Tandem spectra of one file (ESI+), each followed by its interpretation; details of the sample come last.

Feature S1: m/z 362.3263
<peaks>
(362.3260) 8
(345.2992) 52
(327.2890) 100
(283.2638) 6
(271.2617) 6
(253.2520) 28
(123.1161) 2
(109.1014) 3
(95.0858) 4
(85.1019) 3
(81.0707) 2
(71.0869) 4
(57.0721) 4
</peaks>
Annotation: Likely the lipid MG 17:0 (C20H40O4, [M+NH4]+). Confidence 0.83. RT = 3.2 min.
Annotated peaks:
- m/z 362.3260 C20H44NO4+ (precursor)
- m/z 345.2992 C20H41O4+ (NH3 lost)
- m/z 327.2890 C20H39O3+ (H2O + NH3 lost)
- m/z 283.2638 C18H35O2+ (C2H9NO2 lost)
- m/z 271.2617 C17H35O2+ (C3H9NO2 lost)
- m/z 253.2520 C17H33O+ (C3H11NO3 lost)
- m/z 95.0858 C7H11+

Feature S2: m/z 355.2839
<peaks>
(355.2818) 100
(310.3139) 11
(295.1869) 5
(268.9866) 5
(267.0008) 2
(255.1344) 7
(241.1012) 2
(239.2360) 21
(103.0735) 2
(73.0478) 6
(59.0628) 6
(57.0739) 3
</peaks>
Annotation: Ion formula probably C21H39O4+. RT = 3.3 min

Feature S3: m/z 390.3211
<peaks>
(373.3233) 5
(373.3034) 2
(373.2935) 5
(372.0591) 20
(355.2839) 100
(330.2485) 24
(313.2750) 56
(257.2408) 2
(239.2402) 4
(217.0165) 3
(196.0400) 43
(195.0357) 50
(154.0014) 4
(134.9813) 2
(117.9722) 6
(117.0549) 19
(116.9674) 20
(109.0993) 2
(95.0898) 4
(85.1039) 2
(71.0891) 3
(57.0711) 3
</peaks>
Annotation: C21H44NO5+; most likely C21H40O5 as [M+NH4]+. No structure assigned. Likely class: Glycerolipids. Confidence 0.99. RT = 3.3 min.
Annotated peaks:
- m/z 373.2935 C21H41O5+ (NH3 lost)
- m/z 355.2839 C21H39O4+ (H2O + NH3 lost)
- m/z 313.2750 C19H37O3+ (C2H7NO2 lost)
- m/z 117.0549 C5H9O3+

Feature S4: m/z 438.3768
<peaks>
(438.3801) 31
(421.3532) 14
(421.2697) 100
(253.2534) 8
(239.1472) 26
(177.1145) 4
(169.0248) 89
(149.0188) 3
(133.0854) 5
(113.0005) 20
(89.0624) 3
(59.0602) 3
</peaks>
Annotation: Ion formula probably C23H52NO6+. Some main peaks are unassigned, so the spectrum may be mixed. RT = 3.3 min

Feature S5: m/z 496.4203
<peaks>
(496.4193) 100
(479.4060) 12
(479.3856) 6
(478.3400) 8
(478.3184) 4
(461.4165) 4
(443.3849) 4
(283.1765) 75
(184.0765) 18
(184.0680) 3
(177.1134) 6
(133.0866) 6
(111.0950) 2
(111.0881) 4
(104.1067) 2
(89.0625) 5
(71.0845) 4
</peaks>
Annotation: Tentatively 3,6,9,12,15,18-Hexaoxadotriacontan-1-ol, CCCCCCCCCCCCCCOCCOCCOCCOCCOCCOCCO or a related isomer (C26H54O7, [M+NH4]+). Confidence 0.52. RT = 3.3 min.
Annotated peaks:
- m/z 496.4193 C26H58NO7+ (precursor)
- m/z 283.1765 C12H27O7+
- m/z 71.0845 C5H11+
Candidates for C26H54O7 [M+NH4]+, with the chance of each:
- 0.52 3,6,9,12,15,18-Hexaoxadotriacontan-1-ol, CCCCCCCCCCCCCCOCCOCCOCCOCCOCCOCCO
- 0.48 something else

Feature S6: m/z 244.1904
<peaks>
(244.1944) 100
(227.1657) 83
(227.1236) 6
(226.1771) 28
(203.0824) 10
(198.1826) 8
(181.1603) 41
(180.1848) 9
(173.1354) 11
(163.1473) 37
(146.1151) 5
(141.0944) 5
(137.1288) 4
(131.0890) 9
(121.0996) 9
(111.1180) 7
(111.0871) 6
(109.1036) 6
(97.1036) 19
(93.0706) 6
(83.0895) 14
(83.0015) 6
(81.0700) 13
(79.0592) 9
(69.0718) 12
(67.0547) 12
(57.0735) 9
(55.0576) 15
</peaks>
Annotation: Small ions: 111.1180 C8H15+, 81.0700 C6H9+, 67.0547 C5H7+. No formula scored well. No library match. RT = 3.3 min

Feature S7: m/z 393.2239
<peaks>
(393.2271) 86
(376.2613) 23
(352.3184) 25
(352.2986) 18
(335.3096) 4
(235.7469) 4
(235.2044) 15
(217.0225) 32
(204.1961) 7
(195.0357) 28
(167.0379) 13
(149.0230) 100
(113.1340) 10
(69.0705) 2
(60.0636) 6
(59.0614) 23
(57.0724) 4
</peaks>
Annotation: Ion formula probably C22H33O6+. A better scan would help confirm this. RT = 3.3 min

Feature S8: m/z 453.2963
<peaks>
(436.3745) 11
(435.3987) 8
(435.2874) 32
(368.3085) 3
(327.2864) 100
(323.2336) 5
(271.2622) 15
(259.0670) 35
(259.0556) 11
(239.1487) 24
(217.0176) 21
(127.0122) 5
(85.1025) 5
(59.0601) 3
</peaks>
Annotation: Ion formula probably C22H46O7P+. A better scan would help confirm this. RT = 3.3 min

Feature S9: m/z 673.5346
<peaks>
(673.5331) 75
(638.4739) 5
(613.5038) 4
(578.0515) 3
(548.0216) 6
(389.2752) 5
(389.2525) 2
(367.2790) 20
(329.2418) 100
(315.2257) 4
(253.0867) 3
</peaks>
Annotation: Tentative formulas, best first: C37H73N2O8+ 0.08. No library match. RT = 3.3 min

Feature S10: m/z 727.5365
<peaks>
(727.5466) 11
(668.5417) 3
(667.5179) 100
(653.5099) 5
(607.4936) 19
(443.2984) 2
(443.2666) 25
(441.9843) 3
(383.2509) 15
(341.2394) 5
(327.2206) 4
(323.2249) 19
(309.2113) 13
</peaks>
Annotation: Neutral losses: C2H4O2 to 667.5179. Tentative formulas, best first: C40H76N2O7P+ 0.21. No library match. RT = 3.4 min

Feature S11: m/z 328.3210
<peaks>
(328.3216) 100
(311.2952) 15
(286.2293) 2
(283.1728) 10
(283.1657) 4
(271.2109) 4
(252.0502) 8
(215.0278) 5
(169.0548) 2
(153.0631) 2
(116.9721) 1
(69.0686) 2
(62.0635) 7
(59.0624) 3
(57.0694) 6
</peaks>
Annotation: Composition C20H42NO2+; not identified further. RT = 3.4 min

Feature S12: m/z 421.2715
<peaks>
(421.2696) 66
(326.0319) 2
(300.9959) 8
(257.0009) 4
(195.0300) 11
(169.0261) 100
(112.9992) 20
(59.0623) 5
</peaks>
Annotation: Tentative formulas, best first: C21H42O6P+ 0.37. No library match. RT = 3.4 min

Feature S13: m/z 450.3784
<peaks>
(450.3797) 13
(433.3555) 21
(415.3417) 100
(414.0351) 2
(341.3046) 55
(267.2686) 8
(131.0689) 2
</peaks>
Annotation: Tentatively 3-(2,3-Dihydroxypropoxy)-2-hydroxypropyl stearate, CCCCCCCCCCCCCCCCCC(=O)OCC(O)COCC(O)CO or a related isomer (C24H48O6, [M+NH4]+). Likely class: Glycerolipids. Confidence 0.65. RT = 3.4 min.
Annotated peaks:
- m/z 450.3797 C24H52NO6+ (precursor)
- m/z 433.3555 C24H49O6+ (NH3 lost)
- m/z 415.3417 C24H47O5+ (H2O + NH3 lost)
- m/z 341.3046 C21H41O3+ (C3H11NO3 lost)
Candidates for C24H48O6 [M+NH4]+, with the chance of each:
- 0.65 3-(2,3-Dihydroxypropoxy)-2-hydroxypropyl stearate, CCCCCCCCCCCCCCCCCC(=O)OCC(O)COCC(O)CO
- 0.09 CC(C)CCCCCCCCCCCCCCC(=O)OCC(O)COCC(O)CO
- 0.04 CCCCCCCCCCCCCCCCCC(=O)OC(CO)COCC(O)CO
- 0.04 [2-(2,3-dihydroxypropoxy)-3-hydroxypropyl] octadecanoate, CCCCCCCCCCCCCCCCCC(=O)OCC(CO)OCC(O)CO
- 0.18 something else

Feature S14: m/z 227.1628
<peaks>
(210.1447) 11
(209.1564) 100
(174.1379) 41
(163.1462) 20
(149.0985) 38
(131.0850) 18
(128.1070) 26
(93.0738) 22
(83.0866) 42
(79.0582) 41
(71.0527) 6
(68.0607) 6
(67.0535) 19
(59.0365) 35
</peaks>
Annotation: Neutral losses: CH2O2 + H2O to 163.1462. No formula scored well. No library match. RT = 3.4 min

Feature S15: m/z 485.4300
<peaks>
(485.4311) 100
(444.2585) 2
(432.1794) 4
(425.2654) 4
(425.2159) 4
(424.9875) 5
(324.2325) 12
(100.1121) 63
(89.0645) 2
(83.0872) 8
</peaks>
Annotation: Small ions: 100.1121 C6H14N+. Tentative formulas, best first: C28H57N2O4+ 0.15. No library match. RT = 3.4 min

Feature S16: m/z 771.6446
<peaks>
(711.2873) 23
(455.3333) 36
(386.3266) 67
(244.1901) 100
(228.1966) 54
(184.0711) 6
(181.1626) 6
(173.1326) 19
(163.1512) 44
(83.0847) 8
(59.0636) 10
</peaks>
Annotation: Possibly a dimer of the ion at 386.3266. Small ions: 173.1326 C13H17+, 83.0847 C6H11+. No formula scored well. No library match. RT = 3.4 min

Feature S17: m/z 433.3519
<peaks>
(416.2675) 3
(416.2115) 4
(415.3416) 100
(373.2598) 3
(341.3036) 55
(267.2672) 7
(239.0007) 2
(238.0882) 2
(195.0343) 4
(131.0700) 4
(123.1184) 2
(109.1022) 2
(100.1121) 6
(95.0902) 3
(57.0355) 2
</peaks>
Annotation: Tentatively 3-(2,3-Dihydroxypropoxy)-2-hydroxypropyl stearate, CCCCCCCCCCCCCCCCCC(=O)OCC(O)COCC(O)CO or a related isomer (C24H48O6, [M+H]+). Likely class: Glycerolipids. Confidence 0.63. RT = 3.5 min.
Annotated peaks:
- m/z 415.3416 C24H47O5+ (H2O lost)
- m/z 341.3036 C21H41O3+ (C3H8O3 lost)
- m/z 267.2672 C18H35O+ (C6H14O5 lost)
- m/z 131.0700 C6H11O3+
Candidates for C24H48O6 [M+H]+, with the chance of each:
- 0.63 3-(2,3-Dihydroxypropoxy)-2-hydroxypropyl stearate, CCCCCCCCCCCCCCCCCC(=O)OCC(O)COCC(O)CO
- 0.09 CCCCCCCCCCCCCCCCCC(=O)OC(CO)COCC(O)CO
- 0.04 [2-(2,3-dihydroxypropoxy)-3-hydroxypropyl] octadecanoate, CCCCCCCCCCCCCCCCCC(=O)OCC(CO)OCC(O)CO
- 0.03 CC(C)CCCCCCCCCCCCCCC(=O)OCC(O)COCC(O)CO
- 0.21 something else

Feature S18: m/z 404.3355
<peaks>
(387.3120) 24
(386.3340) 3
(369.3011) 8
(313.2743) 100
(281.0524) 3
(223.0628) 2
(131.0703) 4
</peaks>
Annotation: Ion formula probably C22H46NO5+. RT = 3.5 min.
Annotated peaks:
- m/z 387.3120 C22H43O5+ (NH3 lost)
- m/z 369.3011 C22H41O4+ (H2O + NH3 lost)
- m/z 313.2743 C19H37O3+ (C3H9NO2 lost)

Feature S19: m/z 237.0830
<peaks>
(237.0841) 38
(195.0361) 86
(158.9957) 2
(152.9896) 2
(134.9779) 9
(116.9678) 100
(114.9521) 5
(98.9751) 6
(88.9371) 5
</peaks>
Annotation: Likely calcium adduct ion: CaC8H21O3S+. Confidence 0.93. RT = 3.6 min

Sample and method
Source: Homo sapiens
Sample: method: positive mode QTOF; clinical group: bipolar disorder (type I); material: fasted plasma
Study: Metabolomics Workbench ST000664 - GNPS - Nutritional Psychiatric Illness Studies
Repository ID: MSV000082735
